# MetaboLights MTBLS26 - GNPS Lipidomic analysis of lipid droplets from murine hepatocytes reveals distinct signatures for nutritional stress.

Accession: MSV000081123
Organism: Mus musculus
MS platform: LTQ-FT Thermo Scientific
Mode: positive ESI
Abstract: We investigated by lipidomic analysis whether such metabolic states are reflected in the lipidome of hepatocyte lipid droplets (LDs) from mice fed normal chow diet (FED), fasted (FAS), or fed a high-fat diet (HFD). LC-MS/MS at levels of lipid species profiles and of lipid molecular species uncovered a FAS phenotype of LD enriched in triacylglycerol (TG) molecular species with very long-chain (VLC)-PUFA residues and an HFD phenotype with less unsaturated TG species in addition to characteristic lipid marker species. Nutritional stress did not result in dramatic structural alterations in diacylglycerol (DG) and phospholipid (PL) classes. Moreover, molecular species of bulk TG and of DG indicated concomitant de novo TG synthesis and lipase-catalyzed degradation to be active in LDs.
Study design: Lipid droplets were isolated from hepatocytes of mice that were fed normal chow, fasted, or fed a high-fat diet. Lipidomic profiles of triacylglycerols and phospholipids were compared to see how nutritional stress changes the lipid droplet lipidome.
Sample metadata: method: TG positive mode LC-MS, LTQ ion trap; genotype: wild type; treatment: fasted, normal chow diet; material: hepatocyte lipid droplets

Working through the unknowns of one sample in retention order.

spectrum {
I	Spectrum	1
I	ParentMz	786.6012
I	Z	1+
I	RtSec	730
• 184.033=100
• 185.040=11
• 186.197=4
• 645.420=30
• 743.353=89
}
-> Ion formula probably C44H85NO8P+. Some main peaks are unassigned, so the spectrum may be mixed.

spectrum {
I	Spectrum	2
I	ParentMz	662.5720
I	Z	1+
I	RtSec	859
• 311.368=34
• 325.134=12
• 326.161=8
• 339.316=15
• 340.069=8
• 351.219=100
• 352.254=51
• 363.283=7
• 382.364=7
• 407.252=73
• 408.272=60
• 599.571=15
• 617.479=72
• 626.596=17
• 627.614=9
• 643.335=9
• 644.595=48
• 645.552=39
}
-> Ion formula probably C41H76NO5+.

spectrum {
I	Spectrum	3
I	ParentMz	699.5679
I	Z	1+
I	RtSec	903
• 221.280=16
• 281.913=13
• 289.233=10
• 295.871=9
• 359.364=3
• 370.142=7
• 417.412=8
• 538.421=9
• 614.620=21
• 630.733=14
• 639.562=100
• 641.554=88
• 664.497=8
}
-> Reads as inorganic or metal-containing ion. Confidence 0.65.

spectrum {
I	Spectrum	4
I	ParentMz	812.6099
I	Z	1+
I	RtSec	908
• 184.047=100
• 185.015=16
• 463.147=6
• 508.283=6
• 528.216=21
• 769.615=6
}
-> Ion formula probably C46H87NO8P+. A better scan would help confirm this.

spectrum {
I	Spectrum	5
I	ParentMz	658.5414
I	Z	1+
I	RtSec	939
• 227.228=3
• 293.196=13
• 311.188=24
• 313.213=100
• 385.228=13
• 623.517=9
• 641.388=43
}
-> Ion formula probably C41H72NO5+. A better scan would help confirm this. Confidence 0.76.
Annotated peaks: m/z 313.213 C21H29O2+

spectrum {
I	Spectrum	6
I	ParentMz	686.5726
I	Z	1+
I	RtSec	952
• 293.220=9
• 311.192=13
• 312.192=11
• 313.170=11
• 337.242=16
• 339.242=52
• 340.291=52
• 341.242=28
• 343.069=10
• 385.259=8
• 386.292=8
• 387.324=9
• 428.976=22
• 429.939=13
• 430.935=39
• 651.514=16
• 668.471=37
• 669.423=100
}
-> Ion formula probably C43H76NO5+. Some main peaks are unassigned, so the spectrum may be mixed.

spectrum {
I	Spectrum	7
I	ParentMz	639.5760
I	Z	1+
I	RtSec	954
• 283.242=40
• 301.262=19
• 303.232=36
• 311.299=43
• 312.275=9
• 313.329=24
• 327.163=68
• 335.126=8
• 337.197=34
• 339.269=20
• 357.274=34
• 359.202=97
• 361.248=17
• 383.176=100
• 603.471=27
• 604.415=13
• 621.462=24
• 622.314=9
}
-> Ion formula probably C39H76NO5+. What was isolated is the M+1 isotope of that ion.

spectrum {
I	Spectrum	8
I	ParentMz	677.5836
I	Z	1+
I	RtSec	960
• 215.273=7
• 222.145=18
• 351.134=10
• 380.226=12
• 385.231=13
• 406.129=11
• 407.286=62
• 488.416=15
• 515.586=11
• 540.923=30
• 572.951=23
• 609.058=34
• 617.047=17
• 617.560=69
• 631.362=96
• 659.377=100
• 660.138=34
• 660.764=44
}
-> Ion formula probably C41H77N2O5+. This ion alone may not settle the call. Some main peaks are unassigned, so the spectrum may be mixed.

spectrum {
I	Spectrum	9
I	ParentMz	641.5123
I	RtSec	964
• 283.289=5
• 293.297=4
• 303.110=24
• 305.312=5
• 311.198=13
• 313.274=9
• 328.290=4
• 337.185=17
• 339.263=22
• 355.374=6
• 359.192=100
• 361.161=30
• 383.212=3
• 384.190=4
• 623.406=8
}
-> Ion formula probably C39H70NaO5+. This ion alone may not settle the call. Some main peaks are unassigned, so the spectrum may be mixed.

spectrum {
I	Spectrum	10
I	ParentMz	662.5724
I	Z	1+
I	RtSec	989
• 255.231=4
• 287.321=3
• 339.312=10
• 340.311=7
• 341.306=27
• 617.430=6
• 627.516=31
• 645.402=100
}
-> Ion formula probably C41H76NO5+. Some main peaks are unassigned, so the spectrum may be mixed.

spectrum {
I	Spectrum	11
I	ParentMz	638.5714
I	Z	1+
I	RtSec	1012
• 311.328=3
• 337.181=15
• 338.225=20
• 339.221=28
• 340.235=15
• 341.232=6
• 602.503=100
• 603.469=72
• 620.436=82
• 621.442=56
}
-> Ion formula probably C39H76NO5+. A better scan would help confirm this. Some main peaks are unassigned, so the spectrum may be mixed.

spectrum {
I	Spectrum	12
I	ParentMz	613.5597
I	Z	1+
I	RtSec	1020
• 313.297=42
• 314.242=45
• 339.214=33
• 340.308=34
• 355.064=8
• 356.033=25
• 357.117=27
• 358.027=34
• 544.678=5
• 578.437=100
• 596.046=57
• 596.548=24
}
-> Ion formula probably C37H74NO5+. What was isolated is the M+1 isotope of that ion.

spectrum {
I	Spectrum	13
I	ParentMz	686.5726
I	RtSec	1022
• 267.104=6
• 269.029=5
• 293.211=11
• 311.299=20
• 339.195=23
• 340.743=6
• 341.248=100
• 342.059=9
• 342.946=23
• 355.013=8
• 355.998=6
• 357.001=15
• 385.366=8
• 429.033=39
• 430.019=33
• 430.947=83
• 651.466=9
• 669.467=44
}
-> Ion formula probably C43H76NO5+.

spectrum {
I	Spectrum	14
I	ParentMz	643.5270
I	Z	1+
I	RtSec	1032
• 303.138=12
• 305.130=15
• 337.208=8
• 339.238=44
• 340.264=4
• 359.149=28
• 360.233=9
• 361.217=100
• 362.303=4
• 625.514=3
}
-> Ion formula probably C39H72NaO5+. This ion alone may not settle the call. Some main peaks are unassigned, so the spectrum may be mixed.

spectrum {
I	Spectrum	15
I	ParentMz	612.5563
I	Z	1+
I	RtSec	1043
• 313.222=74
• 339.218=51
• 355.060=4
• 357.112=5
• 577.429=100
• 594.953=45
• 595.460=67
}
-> Ion formula probably C37H74NO5+. A better scan would help confirm this. Some main peaks are unassigned, so the spectrum may be mixed.

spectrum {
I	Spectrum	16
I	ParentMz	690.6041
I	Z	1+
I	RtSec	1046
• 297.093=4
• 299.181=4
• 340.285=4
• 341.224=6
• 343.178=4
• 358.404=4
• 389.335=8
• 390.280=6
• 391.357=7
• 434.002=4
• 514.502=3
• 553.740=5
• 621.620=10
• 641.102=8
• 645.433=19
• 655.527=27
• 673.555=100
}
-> Ion formula probably C43H80NO5+. Some main peaks are unassigned, so the spectrum may be mixed.

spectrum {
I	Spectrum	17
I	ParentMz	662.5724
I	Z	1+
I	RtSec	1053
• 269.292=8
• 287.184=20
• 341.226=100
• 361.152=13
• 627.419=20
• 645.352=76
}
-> Ion formula probably C41H76NO5+. A better scan would help confirm this.

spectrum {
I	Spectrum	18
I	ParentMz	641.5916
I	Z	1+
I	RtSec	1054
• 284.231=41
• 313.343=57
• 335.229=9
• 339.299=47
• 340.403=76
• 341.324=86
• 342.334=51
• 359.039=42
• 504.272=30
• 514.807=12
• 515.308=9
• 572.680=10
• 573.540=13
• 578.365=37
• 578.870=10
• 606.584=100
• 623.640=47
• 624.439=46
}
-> Ion formula probably C39H78NO5+. What was isolated is the M+1 isotope of that ion.

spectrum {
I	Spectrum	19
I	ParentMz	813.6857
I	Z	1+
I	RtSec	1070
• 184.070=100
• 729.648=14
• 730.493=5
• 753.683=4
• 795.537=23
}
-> Composition C47H94N2O6P+; not identified further.

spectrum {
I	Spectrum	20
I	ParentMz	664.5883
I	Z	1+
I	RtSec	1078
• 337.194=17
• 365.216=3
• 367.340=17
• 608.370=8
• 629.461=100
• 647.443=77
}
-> Ion formula probably C41H78NO5+. A better scan would help confirm this. Some main peaks are unassigned, so the spectrum may be mixed.

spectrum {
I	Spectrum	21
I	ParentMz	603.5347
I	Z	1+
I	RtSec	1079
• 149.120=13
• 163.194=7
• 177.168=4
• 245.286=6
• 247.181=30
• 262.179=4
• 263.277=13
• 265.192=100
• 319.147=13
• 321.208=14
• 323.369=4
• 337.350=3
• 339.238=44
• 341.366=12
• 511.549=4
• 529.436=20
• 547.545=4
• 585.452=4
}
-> Ion formula probably C39H71O4+. A better scan would help confirm this. Some main peaks are unassigned, so the spectrum may be mixed.

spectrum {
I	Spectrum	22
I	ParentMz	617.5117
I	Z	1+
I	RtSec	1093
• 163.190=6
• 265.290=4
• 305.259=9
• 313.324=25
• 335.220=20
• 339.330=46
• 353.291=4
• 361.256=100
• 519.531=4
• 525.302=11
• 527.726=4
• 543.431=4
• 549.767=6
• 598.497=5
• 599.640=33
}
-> Ion formula probably C37H70NaO5+. This ion alone may not settle the call. Some main peaks are unassigned, so the spectrum may be mixed.

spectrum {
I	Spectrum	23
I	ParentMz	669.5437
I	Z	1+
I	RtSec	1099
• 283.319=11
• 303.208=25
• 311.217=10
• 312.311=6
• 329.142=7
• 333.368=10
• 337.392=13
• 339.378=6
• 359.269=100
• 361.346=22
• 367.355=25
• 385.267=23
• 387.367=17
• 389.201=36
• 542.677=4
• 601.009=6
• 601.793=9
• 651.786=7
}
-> Ion formula probably C43H73O5+. A better scan would help confirm this. Some main peaks are unassigned, so the spectrum may be mixed.

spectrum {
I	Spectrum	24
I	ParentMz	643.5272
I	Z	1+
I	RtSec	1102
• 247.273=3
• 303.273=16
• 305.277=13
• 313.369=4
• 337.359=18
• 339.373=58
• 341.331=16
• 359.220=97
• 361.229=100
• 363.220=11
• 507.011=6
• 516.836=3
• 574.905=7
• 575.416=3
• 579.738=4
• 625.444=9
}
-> Ion formula probably C39H72NaO5+. This ion alone may not settle the call. Some main peaks are unassigned, so the spectrum may be mixed.

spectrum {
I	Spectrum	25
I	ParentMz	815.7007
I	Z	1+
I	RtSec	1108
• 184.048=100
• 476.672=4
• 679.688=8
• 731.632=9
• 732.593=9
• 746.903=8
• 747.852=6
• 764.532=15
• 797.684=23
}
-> Ion formula probably C47H96N2O6P+.
